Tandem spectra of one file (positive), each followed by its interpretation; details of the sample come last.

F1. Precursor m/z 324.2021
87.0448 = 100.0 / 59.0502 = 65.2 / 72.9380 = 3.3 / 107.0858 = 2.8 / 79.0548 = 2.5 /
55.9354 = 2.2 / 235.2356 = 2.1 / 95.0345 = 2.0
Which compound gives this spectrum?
Likely formula C14H26O7 ([M+NH4]+, ion C14H30NO7+). Elutes at 306 s. Collision energy 60.
Annotated peaks: 59.0502 C3H7O+; 87.0448 C4H7O2+

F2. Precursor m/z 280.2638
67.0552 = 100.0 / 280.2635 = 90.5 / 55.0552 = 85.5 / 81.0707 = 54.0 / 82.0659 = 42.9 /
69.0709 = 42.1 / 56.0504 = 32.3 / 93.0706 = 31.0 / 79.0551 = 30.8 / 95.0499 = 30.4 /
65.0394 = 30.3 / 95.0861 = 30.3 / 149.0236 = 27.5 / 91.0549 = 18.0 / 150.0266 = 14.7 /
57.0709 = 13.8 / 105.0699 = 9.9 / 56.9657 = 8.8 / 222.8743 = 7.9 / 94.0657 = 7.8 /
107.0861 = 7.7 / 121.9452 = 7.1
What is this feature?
A weak lead: SPB 18:2;O2, C18H35NO2, [M+H-H2O]+. Elutes at 304 s. Collision energy 60.
Annotated peaks: 55.0552 C4H7+; 56.0504 C3H6N+; 57.0709 C4H9+; 65.0394 C5H5+; 67.0552 C5H7+; 69.0709 C5H9+; 79.0551 C6H7+; 81.0707 C6H9+; 82.0659 C5H8N+; 91.0549 C7H7+; 93.0706 C7H9+; 94.0657 C6H8N+; 95.0499 C6H7O+; 95.0861 C7H11+; 105.0699 C8H9+; 107.0861 C8H11+; 280.2635 C18H34NO+ (precursor)

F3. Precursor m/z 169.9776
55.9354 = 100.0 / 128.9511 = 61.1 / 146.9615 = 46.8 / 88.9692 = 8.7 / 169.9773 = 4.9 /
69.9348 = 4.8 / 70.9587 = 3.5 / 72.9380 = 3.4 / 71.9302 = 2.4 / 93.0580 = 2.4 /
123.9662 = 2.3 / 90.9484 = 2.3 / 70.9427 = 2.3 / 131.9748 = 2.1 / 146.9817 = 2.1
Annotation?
Reads as inorganic or metal-containing ion. Elutes at 306 s. Collision energy 60.

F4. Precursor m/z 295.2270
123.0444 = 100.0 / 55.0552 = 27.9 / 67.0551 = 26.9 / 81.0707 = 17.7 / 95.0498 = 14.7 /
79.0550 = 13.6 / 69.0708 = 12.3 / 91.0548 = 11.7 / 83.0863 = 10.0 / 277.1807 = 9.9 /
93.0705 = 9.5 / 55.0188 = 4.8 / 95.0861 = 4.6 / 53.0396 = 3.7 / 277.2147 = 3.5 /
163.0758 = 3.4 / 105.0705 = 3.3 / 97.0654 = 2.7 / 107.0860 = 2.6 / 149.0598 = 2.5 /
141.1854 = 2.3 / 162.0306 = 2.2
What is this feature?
Likely formula C18H30O3 ([M+H]+, ion C18H31O3+). Elutes at 304 s. Collision energy 60.
Annotated peaks: 55.0188 C3H3O+; 55.0552 C4H7+; 67.0551 C5H7+; 69.0708 C5H9+; 79.0550 C6H7+; 81.0707 C6H9+; 83.0863 C6H11+; 91.0548 C7H7+; 93.0705 C7H9+; 95.0498 C6H7O+; 95.0861 C7H11+; 123.0444 C7H7O2+

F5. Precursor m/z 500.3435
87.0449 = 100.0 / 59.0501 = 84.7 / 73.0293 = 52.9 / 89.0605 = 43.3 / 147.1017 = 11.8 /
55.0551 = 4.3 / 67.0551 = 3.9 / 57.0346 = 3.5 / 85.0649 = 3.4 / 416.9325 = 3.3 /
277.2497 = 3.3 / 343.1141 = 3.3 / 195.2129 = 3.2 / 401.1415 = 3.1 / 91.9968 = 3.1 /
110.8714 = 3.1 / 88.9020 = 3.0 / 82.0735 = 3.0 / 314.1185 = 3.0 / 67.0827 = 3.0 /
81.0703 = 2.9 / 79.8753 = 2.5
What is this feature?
Fragments with one fitting formula: 89.0605 C4H9O2+, 87.0449 C4H7O2+, 73.0293 C3H5O2+. Elutes at 299 s. Collision energy 60.

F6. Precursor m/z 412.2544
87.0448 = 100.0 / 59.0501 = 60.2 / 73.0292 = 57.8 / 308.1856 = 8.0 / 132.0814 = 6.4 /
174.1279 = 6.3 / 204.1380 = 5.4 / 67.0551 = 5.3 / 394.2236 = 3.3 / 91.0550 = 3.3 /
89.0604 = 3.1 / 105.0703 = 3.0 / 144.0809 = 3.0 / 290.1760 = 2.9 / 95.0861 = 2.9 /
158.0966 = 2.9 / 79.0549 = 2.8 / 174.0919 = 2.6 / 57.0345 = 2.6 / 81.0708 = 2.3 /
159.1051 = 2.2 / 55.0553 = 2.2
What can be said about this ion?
Fragments with one fitting formula: 132.0814 C9H10N+, 87.0448 C4H7O2+, 73.0292 C3H5O2+, 67.0551 C5H7+. Elutes at 304 s. Collision energy 60.

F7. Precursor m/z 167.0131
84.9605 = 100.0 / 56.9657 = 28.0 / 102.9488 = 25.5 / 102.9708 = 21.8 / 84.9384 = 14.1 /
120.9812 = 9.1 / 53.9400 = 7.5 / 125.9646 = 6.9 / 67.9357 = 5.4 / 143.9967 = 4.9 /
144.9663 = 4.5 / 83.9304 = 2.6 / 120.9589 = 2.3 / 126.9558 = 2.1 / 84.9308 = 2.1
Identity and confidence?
Reads as inorganic or metal-containing ion. Elutes at 304 s. Collision energy 60.

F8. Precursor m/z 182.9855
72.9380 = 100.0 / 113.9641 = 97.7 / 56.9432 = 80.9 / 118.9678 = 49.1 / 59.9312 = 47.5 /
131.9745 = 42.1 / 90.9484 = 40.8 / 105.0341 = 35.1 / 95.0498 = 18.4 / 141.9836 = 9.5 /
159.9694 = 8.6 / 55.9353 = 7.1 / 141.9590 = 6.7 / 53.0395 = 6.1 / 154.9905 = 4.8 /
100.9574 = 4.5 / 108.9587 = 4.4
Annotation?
Reads as inorganic or metal-containing ion. Elutes at 301 s. Collision energy 60.

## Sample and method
Sample origin: Rattus norvegicus
Mass spectrometer: Thermo Q Exactive Orbitrap
Sample metadata: health: healthy control; treatment: normal saline (control); material: feces; duration: 2 weeks; concentration: 0.90%
Study: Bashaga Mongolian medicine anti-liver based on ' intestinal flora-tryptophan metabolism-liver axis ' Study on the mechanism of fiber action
